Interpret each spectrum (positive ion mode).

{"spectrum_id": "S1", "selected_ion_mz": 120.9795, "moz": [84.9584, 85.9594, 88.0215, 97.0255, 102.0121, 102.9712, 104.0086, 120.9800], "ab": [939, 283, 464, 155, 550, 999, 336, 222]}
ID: Reads as inorganic or metal-containing ion. Estimated probability 0.80. Retention time: 4.3 min.

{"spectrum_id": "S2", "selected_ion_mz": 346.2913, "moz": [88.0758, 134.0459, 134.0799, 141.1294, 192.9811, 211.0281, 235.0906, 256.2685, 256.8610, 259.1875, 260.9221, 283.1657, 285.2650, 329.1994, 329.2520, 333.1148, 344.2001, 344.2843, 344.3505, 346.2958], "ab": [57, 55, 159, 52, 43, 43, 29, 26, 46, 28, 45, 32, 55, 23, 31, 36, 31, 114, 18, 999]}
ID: Tentative composition C19H40NO4+. A better scan would help confirm this. Retention time: 5.0 min.

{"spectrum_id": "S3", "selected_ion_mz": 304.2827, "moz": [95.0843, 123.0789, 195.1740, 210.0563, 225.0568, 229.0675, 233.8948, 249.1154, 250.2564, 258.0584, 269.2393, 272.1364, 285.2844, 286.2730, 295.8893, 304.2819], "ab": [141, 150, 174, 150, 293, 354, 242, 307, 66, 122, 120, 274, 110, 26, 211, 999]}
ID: Tentative composition C17H38NO3+. A better scan would help confirm this. Some main peaks are unassigned, so the spectrum may be mixed. Retention time: 5.0 min.

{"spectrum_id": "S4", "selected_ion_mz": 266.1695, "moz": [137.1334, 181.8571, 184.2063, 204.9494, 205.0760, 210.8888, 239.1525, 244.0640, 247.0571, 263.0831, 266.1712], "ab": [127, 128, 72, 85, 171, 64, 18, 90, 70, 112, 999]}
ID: Tentative composition C13H25NNaO3+. This ion alone may not settle the call. Retention time: 4.1 min.

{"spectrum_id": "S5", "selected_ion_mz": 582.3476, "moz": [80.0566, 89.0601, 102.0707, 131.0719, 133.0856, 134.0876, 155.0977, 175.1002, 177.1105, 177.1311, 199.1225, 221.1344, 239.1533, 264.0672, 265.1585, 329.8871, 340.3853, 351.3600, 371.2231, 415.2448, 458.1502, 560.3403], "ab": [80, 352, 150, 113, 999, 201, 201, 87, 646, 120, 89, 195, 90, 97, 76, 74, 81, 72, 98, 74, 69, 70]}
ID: Tentative composition C27H52NO12+. Estimated probability 0.56. Retention time: 3.6 min.
Assigned peaks: 351.3600 = C24H47O+; 265.1585 = C19H21O+; 264.0672 = C16H10NO3+; 221.1344 = C17H17+; 177.1105 = C8H17O4+; 133.0856 = C6H13O3+; 131.0719 = C6H11O3+; 89.0601 = C4H9O2+

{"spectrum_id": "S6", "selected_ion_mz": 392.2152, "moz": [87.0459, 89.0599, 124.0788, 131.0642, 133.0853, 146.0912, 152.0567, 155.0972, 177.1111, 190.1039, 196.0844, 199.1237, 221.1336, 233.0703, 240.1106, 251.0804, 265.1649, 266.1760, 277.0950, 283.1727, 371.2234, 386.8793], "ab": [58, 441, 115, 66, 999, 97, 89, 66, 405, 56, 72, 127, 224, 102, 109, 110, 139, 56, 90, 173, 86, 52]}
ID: Fragments with one fitting formula: 89.0599 C4H9O2+, 87.0459 C4H7O2+. Possible markers: 89.0599 (polyethylene glycol unit). Retention time: 3.6 min.

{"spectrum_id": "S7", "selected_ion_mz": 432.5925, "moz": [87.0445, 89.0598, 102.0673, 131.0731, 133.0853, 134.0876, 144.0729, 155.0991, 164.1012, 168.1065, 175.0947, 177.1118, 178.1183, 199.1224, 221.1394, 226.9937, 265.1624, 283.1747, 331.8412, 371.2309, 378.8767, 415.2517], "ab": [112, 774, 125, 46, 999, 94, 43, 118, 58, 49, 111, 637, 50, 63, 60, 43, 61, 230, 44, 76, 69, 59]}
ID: Fragments with one fitting formula: 89.0598 C4H9O2+, 87.0445 C4H7O2+. Possible markers: 89.0598 (polyethylene glycol unit). Retention time: 3.7 min.

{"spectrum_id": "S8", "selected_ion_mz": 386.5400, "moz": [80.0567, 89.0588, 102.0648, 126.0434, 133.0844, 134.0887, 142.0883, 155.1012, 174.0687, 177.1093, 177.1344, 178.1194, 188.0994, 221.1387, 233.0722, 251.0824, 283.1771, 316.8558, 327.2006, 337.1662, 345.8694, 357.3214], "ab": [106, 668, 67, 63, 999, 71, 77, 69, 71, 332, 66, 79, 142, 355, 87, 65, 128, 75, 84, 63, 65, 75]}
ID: Fragments with one fitting formula: 142.0883 C7H12NO2+, 89.0588 C4H9O2+. Possible markers: 89.0588 (polyethylene glycol unit). Retention time: 3.6 min.

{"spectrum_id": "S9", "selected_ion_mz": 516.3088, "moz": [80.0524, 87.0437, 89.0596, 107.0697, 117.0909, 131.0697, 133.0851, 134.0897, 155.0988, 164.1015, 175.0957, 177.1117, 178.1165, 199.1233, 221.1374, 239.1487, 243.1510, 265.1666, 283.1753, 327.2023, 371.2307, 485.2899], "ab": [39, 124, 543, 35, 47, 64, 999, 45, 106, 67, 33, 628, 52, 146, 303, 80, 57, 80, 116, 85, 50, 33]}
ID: Fragments with one fitting formula: 89.0596 C4H9O2+, 87.0437 C4H7O2+. Possible markers: 89.0596 (polyethylene glycol unit). Retention time: 3.5 min.

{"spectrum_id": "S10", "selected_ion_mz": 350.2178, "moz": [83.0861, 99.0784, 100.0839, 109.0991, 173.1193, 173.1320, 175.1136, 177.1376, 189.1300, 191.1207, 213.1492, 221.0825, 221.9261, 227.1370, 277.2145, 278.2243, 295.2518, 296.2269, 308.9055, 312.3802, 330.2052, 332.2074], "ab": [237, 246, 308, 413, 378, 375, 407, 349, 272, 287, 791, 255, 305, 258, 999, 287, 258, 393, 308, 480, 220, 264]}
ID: Precursor loses H2O to 332.2074. Fragments with one fitting formula: 83.0861 C6H11+. Retention time: 4.2 min.

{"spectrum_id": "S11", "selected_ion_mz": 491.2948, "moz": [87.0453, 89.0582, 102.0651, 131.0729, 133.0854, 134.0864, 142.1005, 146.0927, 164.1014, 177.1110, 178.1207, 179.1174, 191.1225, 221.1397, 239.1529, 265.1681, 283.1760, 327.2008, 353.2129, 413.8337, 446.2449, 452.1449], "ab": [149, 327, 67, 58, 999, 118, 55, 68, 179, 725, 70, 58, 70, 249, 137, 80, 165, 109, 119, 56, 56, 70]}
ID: Fragments with one fitting formula: 89.0582 C4H9O2+, 87.0453 C4H7O2+. Possible markers: 89.0582 (polyethylene glycol unit). Retention time: 3.8 min.

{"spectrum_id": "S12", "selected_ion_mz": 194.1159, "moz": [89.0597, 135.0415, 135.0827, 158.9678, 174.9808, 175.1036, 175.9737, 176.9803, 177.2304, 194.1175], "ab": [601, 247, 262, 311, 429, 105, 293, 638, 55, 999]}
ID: Tentative composition C11H16NO2+. A better scan would help confirm this. Some main peaks are unassigned, so the spectrum may be mixed. Retention time: 4.8 min.

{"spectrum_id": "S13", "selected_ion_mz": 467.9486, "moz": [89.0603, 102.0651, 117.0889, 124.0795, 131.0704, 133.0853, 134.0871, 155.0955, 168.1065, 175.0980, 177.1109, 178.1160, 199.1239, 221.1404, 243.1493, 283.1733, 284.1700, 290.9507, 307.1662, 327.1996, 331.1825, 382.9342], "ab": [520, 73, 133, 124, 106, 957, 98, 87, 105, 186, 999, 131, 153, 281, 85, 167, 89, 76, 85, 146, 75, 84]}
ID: Fragments with one fitting formula: 89.0603 C4H9O2+. Possible markers: 89.0603 (polyethylene glycol unit). Formula candidates: C13H18BrCl2KN3O4+ 0.39. Retention time: 3.7 min.

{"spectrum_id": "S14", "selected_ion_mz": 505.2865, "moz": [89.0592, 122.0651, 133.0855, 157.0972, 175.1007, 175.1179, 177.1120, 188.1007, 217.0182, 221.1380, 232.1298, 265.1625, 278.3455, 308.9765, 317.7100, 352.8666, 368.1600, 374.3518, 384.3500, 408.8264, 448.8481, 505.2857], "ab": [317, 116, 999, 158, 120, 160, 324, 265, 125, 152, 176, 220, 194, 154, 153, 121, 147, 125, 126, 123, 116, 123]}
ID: Tentative composition C21H45O13+. A better scan would help confirm this. Estimated probability 0.90. Retention time: 3.5 min.
Assigned peaks: 505.2857 = C21H45O13+ precursor; 265.1625 = C12H25O6+; 221.1380 = C10H21O5+; 217.0182 = C4H9O10+; 177.1120 = C8H17O4+; 133.0855 = C6H13O3+; 89.0592 = C4H9O2+

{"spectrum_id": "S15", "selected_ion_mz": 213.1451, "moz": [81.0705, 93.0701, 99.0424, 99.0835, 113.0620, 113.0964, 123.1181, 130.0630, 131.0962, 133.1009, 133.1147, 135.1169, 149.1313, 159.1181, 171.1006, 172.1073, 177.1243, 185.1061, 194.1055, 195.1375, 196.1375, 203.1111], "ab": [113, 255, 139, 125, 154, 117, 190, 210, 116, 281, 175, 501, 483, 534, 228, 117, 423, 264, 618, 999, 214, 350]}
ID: Precursor loses 2 H2O to 177.1243. Fragments with one fitting formula: 123.1181 C9H15+, 81.0705 C6H9+. Retention time: 4.2 min.

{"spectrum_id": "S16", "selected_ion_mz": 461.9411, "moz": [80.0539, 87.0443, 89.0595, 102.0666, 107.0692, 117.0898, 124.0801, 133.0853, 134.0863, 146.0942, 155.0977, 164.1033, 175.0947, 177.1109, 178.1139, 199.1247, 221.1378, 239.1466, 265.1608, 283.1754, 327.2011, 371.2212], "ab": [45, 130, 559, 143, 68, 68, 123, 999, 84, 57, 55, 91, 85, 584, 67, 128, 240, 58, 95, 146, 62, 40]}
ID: Fragments with one fitting formula: 107.0692 C4H11O3+, 89.0595 C4H9O2+, 87.0443 C4H7O2+. Possible markers: 89.0595 (polyethylene glycol unit). Retention time: 3.7 min.

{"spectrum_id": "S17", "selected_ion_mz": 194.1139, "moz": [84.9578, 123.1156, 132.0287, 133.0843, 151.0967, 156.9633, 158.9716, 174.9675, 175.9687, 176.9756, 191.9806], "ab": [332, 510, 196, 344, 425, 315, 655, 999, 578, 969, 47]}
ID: Reads as inorganic or metal-containing ion. Estimated probability 0.80. Retention time: 4.3 min.

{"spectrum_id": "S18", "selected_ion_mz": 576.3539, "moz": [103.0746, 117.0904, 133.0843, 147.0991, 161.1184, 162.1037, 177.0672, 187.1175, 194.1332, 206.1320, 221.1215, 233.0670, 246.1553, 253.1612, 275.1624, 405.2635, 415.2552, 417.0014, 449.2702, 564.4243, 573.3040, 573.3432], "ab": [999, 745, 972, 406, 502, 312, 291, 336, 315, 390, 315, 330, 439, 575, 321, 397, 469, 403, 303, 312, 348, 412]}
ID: Tentative composition C25H54NO13+. A better scan would help confirm this. Estimated probability 0.85. Retention time: 4.7 min.
Assigned peaks: 449.2702 = C22H41O9+; 415.2552 = C18H39O10+; 275.1624 = C17H23O3+; 253.1612 = C18H21O+; 233.0670 = C9H13O7+; 161.1184 = C8H17O3+; 133.0843 = C6H13O3+; 117.0904 = C6H13O2+; 103.0746 = C5H11O2+

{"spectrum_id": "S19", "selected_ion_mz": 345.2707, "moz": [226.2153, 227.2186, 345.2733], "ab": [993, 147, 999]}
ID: Likely formula C18H36N2O4 ([M+H]+, ion C18H37N2O4+). A better scan would help confirm this. Estimated probability 0.82. Retention time: 4.5 min.
Assigned peaks: 345.2733 = C18H37N2O4+ precursor; 226.2153 = C14H28NO+
Structure candidates for C18H36N2O4 [M+H]+, most likely first: CCCCCCCCCCCC(=O)NCCN(CCO)CC(=O)O 0.41; something else 0.59

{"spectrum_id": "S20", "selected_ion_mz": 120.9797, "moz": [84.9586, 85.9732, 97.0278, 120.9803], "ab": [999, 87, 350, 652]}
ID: Reads as inorganic or metal-containing ion. A better scan would help confirm this. Estimated probability 0.75. Retention time: 4.8 min.

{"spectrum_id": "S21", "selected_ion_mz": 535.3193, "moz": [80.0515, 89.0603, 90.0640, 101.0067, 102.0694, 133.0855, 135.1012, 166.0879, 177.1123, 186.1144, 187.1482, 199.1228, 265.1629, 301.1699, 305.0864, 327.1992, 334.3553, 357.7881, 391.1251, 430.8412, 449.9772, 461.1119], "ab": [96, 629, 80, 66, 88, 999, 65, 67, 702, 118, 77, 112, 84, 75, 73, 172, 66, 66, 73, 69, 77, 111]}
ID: Fragments with one fitting formula: 135.1012 C6H15O3+, 89.0603 C4H9O2+. Possible markers: 89.0603 (polyethylene glycol unit). Retention time: 3.9 min.

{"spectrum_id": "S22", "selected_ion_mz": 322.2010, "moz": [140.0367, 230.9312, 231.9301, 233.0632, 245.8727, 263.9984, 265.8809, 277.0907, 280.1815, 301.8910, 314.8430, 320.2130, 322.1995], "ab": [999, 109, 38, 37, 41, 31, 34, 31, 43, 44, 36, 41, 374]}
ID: Tentative composition C15H32NO4S+. A better scan would help confirm this. Estimated probability 0.64. Retention time: 4.9 min.
Assigned peaks: 140.0367 = C3H10NO3S+
Structure candidates for C15H31NO4S [M+H]+, most likely first: 2-[dodecanoyl(methyl)amino]ethanesulfonic acid, CCCCCCCCCCCC(=O)N(C)CCS(=O)(=O)O 0.27; something else 0.73

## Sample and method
Organism: Homo sapiens
Mass spectrometer: maXis
Run details: clinical group: healthy; method: C18 reverse phase, ESI positive, maXis; material: facial skin swab; extract: ethanol-water 1:1
Data set: Shiseido skin samples
